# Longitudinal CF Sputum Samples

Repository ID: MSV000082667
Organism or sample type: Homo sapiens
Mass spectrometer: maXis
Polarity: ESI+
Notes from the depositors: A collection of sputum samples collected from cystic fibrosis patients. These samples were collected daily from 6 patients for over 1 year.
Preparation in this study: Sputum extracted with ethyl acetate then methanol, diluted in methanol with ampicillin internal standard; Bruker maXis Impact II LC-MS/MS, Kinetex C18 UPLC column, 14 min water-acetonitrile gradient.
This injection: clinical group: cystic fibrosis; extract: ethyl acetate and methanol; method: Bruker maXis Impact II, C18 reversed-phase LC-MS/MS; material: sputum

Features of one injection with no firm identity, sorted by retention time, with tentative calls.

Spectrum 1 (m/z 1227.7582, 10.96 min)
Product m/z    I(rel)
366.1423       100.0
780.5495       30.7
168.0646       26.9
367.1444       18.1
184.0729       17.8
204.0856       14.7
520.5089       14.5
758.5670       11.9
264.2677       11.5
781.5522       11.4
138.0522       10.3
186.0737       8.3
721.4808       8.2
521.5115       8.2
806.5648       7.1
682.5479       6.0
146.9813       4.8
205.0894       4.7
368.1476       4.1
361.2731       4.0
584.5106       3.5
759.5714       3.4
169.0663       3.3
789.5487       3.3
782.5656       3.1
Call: Tentatively CCCCCCCCCCCCCC=CC(O)C(COC1OC(CO)C(OC2OC(CO)C(OC3OC(CO)C(O)C(O)C3NC(C)=O)C(OC3OC(CO)C(O)C(O)C3O)C2O)C(O)C1O)NC(=O)CCCCCCCCCCCCCCC or a related isomer (C60H110N2O23, [M+H]+).
Fragment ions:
  168.0646: C8H10NO3+
  204.0856: C8H14NO5+
  264.2677: C18H34N+
  361.2731: C23H37O3+
  780.5495: C40H78NO13+
  806.5648: C42H80NO13+

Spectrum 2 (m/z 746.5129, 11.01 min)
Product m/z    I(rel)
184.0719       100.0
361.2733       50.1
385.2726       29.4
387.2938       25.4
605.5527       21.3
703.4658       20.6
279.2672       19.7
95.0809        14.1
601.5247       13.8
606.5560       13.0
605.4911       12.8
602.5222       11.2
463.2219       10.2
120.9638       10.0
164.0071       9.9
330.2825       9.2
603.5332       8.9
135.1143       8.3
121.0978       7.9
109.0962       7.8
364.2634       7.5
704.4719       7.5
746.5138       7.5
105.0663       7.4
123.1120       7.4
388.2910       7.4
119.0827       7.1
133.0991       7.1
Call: Ion formula probably C43H73NO7P+. Likely class: Glycerophospholipids.
Fragment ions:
  184.0719: C5H15NO4P+
  279.2672: C19H35O+
  361.2733: C23H37O3+
  463.2219: C25H36O6P+
  603.5332: C39H71O4+
  605.4911: C41H65O3+
  606.5560: C42H72NO+
  703.4658: C41H68O7P+ (C2H5N lost)
  746.5138: C43H73NO7P+ (precursor)

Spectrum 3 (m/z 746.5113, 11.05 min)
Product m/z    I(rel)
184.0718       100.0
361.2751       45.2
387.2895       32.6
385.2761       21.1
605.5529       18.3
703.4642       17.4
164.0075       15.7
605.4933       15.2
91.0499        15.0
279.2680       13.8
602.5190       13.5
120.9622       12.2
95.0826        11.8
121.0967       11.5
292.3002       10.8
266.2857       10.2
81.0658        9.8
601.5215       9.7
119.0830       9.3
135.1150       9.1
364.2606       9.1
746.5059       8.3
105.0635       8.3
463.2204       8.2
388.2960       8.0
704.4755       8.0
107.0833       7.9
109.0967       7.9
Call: Ion formula probably C41H74NNaO7P+.
Fragment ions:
  164.0075: C2H8NNaO4P+
  266.2857: C18H36N+
  279.2680: C19H35O+
  292.3002: C20H38N+
  463.2204: C23H37NaO6P+
  601.5215: C39H69O4+
  605.5529: C39H73O4+
  703.4642: C39H69NaO7P+ (C2H5N lost)
  746.5059: C41H74NNaO7P+ (precursor)

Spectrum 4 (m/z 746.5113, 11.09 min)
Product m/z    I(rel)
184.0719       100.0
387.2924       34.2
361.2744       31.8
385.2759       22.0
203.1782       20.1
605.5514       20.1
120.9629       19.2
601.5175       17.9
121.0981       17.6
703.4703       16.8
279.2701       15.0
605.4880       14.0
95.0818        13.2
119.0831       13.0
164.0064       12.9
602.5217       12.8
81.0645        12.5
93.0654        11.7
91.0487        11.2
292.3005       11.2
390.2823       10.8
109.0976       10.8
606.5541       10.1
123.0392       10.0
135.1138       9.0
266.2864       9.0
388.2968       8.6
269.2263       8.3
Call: Ion formula probably C43H73NO7P+. Likely class: Glycerophospholipids.
Fragment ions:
  184.0719: C5H15NO4P+
  203.1782: C15H23+
  269.2263: C20H29+
  279.2701: C19H35O+
  292.3005: C20H38N+
  361.2744: C23H37O3+
  601.5175: C39H69O4+
  606.5541: C42H72NO+
  703.4703: C41H68O7P+ (C2H5N lost)

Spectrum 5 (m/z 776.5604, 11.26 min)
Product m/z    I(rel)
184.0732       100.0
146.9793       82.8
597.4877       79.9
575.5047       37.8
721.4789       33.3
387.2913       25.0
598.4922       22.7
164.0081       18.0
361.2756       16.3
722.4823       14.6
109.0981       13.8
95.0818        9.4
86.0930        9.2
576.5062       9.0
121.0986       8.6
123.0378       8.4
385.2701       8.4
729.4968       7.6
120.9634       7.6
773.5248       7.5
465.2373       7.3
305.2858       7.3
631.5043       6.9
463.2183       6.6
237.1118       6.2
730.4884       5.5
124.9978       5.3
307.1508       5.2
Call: Ion formula probably C45H79NO7P+.
Fragment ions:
  184.0732: C5H15NO4P+
  237.1118: C13H17O4+
  305.2858: C21H37O+
  465.2373: C25H38O6P+
  575.5047: C37H67O4+

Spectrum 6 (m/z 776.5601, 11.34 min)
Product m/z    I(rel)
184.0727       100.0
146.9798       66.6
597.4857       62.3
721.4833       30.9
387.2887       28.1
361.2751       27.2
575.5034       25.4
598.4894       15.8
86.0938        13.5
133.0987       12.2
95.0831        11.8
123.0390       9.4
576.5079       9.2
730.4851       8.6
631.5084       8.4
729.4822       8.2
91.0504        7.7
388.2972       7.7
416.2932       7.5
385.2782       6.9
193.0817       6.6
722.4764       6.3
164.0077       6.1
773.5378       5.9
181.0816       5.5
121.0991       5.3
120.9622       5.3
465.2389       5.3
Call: Ion formula probably C45H79NO7P+.
Fragment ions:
  184.0727: C5H15NO4P+
  387.2887: C25H39O3+
  465.2389: C25H38O6P+
  575.5034: C37H67O4+

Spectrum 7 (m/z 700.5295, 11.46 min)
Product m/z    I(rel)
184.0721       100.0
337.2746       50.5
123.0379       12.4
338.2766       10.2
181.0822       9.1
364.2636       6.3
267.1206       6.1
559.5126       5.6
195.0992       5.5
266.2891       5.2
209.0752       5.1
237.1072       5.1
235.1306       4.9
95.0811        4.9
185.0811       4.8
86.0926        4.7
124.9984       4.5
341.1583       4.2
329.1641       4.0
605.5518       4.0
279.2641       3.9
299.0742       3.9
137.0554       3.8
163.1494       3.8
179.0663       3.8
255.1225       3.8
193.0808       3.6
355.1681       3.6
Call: Ion formula probably C39H75NO7P+. Likely class: Glycerophospholipids.
Fragment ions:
  124.9984: C2H6O4P+
  184.0721: C5H15NO4P+
  185.0811: C9H13O4+
  195.0992: C11H15O3+
  235.1306: C14H19O3+
  337.2746: C21H37O3+
  364.2636: C25H34NO+

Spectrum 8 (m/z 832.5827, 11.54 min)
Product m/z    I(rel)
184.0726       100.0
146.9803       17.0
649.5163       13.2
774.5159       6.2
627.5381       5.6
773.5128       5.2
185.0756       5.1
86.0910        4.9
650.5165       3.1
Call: Ion formula probably C46H84NNaO8P+. Likely class: Glycerophospholipids.
Fragment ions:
  146.9803: C2H5NaO4P+
  773.5128: C43H75NaO8P+ (C3H9N lost)

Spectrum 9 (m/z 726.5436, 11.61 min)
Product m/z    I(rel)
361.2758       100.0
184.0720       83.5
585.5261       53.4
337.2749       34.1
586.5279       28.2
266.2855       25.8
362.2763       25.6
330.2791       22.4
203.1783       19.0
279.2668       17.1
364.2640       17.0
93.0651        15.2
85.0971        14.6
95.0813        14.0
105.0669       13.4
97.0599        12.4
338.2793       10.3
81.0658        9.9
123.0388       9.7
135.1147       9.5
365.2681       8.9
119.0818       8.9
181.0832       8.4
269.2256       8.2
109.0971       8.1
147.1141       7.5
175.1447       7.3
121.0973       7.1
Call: Ion formula probably C41H77NO7P+.
Fragment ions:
  184.0720: C5H15NO4P+
  203.1783: C15H23+
  266.2855: C18H36N+
  269.2256: C20H29+
  279.2668: C19H35O+
  330.2791: C22H36NO+
  337.2749: C21H37O3+
  364.2640: C25H34NO+
  365.2681: C22H37O4+
  585.5261: C39H69O3+
  586.5279: C35H73NO3P+

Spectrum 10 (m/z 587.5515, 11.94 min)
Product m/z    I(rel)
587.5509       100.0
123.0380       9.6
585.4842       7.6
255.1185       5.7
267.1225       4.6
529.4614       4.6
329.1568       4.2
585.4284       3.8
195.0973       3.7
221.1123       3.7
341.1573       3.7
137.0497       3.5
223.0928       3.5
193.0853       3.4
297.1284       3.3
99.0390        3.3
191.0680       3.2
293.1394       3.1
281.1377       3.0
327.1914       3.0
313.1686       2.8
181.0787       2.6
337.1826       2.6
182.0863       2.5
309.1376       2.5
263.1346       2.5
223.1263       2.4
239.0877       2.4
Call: Ion formula probably C36H72N2NaO2+. This ion alone may not settle the call.

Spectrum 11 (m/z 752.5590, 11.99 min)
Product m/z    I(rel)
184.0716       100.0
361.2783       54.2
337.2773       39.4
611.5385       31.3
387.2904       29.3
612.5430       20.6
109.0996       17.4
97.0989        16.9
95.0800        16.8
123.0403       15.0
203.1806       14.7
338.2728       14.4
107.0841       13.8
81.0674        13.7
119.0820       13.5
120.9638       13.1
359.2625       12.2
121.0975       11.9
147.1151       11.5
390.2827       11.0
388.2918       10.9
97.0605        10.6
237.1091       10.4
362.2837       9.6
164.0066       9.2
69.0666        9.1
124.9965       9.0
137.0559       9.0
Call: Ion formula probably C43H79NO7P+.
Fragment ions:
  107.0841: C8H11+
  109.0996: C8H13+
  147.1151: C11H15+
  184.0716: C5H15NO4P+
  203.1806: C15H23+
  387.2904: C25H39O3+
  611.5385: C41H71O3+
  612.5430: C37H75NO3P+

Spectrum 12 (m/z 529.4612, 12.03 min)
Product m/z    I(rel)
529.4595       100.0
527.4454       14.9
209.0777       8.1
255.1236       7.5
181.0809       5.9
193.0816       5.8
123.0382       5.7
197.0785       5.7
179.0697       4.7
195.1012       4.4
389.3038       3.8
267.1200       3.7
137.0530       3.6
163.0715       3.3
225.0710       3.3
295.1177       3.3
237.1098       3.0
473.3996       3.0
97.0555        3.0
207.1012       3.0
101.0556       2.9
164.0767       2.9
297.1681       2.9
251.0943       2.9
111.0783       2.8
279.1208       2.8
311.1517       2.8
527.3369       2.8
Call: Ion formula probably C33H62NaO3+. This ion alone may not settle the call.

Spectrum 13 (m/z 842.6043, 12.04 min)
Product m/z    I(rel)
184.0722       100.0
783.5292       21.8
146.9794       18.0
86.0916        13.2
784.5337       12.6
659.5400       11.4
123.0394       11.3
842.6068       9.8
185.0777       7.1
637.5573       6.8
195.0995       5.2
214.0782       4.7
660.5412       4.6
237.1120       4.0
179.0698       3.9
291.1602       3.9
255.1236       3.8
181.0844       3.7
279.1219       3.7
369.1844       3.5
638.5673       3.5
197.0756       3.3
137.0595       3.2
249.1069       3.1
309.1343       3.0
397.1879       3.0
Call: Ion formula probably C48H86NNaO7P+. This ion alone may not settle the call.
Fragment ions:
  783.5292: C45H77NaO7P+ (C3H9N lost)
  842.6068: C48H86NNaO7P+ (precursor)

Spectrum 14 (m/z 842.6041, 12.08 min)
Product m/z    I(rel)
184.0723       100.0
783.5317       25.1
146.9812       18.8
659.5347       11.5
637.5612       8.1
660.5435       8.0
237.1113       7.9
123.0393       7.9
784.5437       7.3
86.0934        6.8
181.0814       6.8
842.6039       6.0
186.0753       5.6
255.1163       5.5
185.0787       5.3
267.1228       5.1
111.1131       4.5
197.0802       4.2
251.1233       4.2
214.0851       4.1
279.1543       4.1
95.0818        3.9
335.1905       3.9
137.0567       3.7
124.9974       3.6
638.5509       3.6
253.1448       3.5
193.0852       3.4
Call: Ion formula probably C48H86NNaO7P+. Likely class: Glycerophospholipids. This ion alone may not settle the call.
Fragment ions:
  146.9812: C2H5NaO4P+
  181.0814: C8H14NaO3+
  197.0802: C10H13O4+
  251.1233: C12H20NaO4+
  255.1163: C20H15+
  279.1543: C14H24NaO4+
  783.5317: C45H77NaO7P+ (C3H9N lost)
  842.6039: C48H86NNaO7P+ (precursor)

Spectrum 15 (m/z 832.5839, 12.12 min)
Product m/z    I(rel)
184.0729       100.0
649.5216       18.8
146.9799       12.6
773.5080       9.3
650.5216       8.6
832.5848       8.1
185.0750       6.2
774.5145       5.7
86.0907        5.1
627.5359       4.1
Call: Ion formula probably C46H84NNaO8P+. Likely class: Glycerophospholipids.
Fragment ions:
  649.5216: C43H69O4+
  773.5080: C43H75NaO8P+ (C3H9N lost)
  832.5848: C46H84NNaO8P+ (precursor)

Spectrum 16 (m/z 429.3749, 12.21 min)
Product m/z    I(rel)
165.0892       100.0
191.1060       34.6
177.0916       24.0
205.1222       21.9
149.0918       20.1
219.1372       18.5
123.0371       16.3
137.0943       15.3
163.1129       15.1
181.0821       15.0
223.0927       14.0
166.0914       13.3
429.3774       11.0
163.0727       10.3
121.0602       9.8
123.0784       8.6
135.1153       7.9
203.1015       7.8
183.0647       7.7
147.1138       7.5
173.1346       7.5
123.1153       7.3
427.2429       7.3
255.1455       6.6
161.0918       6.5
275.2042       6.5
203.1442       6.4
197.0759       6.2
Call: The ion is C29H49O2+. A better scan would help confirm this.
Fragment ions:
  123.1153: C9H15+
  135.1153: C10H15+
  137.0943: C9H13O+
  165.0892: C10H13O2+
  177.0916: C11H13O2+
  191.1060: C12H15O2+
  203.1442: C14H19O+
  205.1222: C13H17O2+
  219.1372: C14H19O2+

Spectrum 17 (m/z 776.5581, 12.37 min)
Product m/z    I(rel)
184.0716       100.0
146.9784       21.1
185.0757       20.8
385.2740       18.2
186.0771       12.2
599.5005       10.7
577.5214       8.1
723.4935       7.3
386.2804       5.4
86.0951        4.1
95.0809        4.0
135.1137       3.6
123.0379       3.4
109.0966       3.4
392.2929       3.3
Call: Ion formula probably C45H79NO7P+.
Fragment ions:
  86.0951: C5H12N+
  184.0716: C5H15NO4P+
  577.5214: C37H69O4+
  599.5005: C39H67O4+

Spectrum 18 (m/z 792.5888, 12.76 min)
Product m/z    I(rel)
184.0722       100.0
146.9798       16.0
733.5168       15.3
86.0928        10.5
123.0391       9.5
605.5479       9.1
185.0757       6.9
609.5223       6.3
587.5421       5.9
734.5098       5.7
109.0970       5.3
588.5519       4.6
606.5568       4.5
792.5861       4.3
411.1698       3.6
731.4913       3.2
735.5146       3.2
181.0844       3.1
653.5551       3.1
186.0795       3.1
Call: C46H83NO7P+; most likely C46H82NO7P as [M+H]+. No structure assigned. Likely class: Glycerophospholipids.
Fragment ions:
  184.0722: C5H15NO4P+
  587.5421: C39H71O3+
  605.5479: C39H73O4+
  733.5168: C43H74O7P+ (C3H9N lost)
  734.5098: C42H73NO7P+ (C4H10 lost)
  792.5861: C46H83NO7P+ (precursor)

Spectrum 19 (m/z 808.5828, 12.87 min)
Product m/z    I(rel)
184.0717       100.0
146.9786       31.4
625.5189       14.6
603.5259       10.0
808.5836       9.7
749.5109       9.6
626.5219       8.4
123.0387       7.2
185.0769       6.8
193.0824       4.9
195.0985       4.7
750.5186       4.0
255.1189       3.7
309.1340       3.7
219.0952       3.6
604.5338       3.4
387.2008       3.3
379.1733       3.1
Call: A weak lead: PC 38:5, C46H82NO8P, [M+H]+. A better scan would help confirm this.
Fragment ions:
  184.0717: C5H15NO4P+
  626.5219: C37H73NO4P+
  749.5109: C43H74O8P+ (C3H9N lost)
  808.5836: C46H83NO8P+ (precursor)

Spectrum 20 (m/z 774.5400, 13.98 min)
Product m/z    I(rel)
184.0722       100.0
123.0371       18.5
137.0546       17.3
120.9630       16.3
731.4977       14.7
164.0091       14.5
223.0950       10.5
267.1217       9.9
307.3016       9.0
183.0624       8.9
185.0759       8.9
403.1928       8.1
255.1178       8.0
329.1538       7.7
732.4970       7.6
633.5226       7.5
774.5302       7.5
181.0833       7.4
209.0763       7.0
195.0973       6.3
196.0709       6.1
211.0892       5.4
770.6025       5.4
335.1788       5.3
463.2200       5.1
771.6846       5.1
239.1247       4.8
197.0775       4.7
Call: Ion formula probably C45H77NO7P+. Likely class: Glycerophospholipids.
Fragment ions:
  164.0091: C4H7NO4P+
  184.0722: C5H15NO4P+
  223.0950: C12H15O4+
  255.1178: C20H15+
  307.3016: C21H39O+
  329.1538: C23H21O2+
  463.2200: C25H36O6P+
  633.5226: C43H69O3+
  731.4977: C43H72O7P+ (C2H5N lost)
  732.4970: C42H71NO7P+ (C3H6 lost)
